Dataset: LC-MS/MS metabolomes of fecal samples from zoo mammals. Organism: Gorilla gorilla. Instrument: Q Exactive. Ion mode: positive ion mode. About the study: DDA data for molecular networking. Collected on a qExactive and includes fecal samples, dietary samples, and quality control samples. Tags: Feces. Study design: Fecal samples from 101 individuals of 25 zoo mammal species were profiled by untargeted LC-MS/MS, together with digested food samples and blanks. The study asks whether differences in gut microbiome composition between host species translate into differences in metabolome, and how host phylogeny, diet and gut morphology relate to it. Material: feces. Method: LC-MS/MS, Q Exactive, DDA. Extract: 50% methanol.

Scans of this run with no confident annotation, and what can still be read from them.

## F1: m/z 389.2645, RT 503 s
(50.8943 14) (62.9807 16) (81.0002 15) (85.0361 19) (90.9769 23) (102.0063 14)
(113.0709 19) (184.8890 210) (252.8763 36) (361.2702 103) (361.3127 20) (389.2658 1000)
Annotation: Composition C22H38NaO4+; not identified further. This ion alone may not settle the call.

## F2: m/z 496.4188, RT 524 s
(89.0596 1000) (107.0703 24) (133.0858 702) (177.1116 110) (283.1752 71) [C12H27O7+] (371.1636 21)
Annotation: C26H58NO7+; most likely C26H54O7 as [M+NH4]+. No structure assigned.
Structure candidates for C26H54O7 [M+NH4]+, most likely first: 30% 3,6,9,12,15,18-Hexaoxadotriacontan-1-ol, CCCCCCCCCCCCCCOCCOCCOCCOCCOCCOCCO; 7% CCCCCCCCCCCCC(C)OCCOCCOCCOCCOCCOCCO (in silico); 63% none of these

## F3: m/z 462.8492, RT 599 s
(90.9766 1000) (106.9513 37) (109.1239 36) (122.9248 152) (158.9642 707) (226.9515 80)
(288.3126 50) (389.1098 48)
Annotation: Reads as salt cluster ion (C4H8O10Cl2Na6K+). A better scan would help confirm this.

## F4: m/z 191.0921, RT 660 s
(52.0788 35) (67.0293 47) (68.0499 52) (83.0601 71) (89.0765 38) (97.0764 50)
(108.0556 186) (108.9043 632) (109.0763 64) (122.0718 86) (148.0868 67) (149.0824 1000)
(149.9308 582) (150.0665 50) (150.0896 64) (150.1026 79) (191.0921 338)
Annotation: Composition C9H11N4O+; not identified further.

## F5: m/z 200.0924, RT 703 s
(66.0340 83) [C4H4N+] (74.0965 99) (81.0448 20) (90.9767 1000) (109.0396 41) (118.0400 376) [C6H4N3+]
(121.0635 31) (122.0710 28) (132.0555 109) [C7H6N3+] (133.0632 63) (136.0504 199) (146.0712 27)
(158.0584 22) (158.0710 35) (159.0666 862) [C8H7N4+] (160.0743 865) [C8H8N4+•] (173.0821 119) [C9H9N4+] (200.0929 968) [precursor]
Annotation: Composition C10H10N5+; not identified further.

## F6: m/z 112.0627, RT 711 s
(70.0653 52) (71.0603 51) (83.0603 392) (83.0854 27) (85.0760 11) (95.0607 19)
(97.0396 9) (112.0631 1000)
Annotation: Small ions: 83.0603 C4H7N2+, 71.0603 C3H7N2+, 70.0653 C4H8N+.

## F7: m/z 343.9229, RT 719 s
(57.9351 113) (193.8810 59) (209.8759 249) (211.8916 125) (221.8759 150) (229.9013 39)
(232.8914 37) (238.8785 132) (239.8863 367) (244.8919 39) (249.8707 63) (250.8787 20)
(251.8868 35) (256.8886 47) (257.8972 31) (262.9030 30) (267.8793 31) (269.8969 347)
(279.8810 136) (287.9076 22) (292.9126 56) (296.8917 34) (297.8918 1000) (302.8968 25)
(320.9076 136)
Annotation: Likely inorganic or metal-containing ion.

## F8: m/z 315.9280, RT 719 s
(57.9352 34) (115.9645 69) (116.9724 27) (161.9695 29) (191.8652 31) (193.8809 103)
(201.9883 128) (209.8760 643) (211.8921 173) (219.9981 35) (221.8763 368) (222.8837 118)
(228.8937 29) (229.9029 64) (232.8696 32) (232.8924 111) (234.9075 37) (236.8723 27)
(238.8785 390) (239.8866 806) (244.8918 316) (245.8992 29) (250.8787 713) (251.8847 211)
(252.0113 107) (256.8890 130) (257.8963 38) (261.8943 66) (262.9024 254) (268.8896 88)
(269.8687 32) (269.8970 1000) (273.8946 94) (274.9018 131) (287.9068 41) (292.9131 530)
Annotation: Likely inorganic or metal-containing ion.

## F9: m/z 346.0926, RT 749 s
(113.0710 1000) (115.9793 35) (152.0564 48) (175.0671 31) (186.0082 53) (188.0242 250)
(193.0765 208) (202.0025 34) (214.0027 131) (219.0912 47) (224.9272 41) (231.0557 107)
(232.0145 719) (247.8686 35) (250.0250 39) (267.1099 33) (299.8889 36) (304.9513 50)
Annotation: Tentative formulas, best first: C18H12N5O3+ 0.09. Small ions: 113.0710 C5H9N2O+.

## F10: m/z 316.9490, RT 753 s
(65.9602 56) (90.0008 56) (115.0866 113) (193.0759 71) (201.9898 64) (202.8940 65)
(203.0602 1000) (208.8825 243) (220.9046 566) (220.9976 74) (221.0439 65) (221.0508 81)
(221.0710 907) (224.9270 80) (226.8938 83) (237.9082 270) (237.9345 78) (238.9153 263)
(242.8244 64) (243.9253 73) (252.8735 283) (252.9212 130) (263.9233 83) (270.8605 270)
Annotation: Likely inorganic or metal-containing ion.

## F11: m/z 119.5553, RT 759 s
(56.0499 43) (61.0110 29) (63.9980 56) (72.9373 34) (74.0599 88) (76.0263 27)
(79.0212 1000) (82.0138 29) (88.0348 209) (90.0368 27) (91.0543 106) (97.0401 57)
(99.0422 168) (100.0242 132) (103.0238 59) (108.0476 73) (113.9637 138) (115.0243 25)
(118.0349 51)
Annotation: Not annotated.

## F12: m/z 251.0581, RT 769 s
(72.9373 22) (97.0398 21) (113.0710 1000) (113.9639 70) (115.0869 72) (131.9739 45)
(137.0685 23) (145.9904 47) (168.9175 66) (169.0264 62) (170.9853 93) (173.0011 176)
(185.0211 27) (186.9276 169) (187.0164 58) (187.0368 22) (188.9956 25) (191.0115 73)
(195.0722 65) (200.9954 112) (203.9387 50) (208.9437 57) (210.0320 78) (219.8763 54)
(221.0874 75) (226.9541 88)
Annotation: Small ions: 113.0710 C5H9N2O+.

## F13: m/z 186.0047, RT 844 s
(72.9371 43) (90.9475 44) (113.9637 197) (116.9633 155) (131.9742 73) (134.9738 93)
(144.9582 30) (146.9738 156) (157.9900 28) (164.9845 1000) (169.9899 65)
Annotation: Likely inorganic or metal-containing ion.

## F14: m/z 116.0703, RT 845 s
(56.0498 160) [C3H6N+] (56.9651 176) (57.0338 49) [C3H5O+] (58.0654 1000) [C3H8N+] (59.0687 55) (60.0447 64) [C2H6NO+]
(70.0653 30) (74.0601 71) [C3H8NO+] (84.0151 60) (87.0917 632) (88.0951 53) (93.0204 63)
(116.0708 219) [precursor]
Annotation: C5H10NO2+; most likely C5H9NO2 as [M+H]+. No structure assigned.

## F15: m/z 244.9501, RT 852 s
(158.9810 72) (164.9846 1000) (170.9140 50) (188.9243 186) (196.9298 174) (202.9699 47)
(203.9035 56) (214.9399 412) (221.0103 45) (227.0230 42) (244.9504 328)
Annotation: Likely inorganic or metal-containing ion.

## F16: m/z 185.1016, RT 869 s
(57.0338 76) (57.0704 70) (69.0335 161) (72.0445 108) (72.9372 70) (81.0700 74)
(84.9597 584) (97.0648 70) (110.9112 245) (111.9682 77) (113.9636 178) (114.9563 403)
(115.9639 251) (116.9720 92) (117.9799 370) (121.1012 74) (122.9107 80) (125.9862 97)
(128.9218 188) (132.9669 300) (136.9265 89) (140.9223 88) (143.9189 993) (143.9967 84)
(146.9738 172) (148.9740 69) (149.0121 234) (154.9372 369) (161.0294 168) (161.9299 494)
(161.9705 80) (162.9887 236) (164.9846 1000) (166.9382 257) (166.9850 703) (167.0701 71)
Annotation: Small ions: 72.0445 C3H6NO+, 57.0704 C4H9+, 57.0338 C3H5O+.
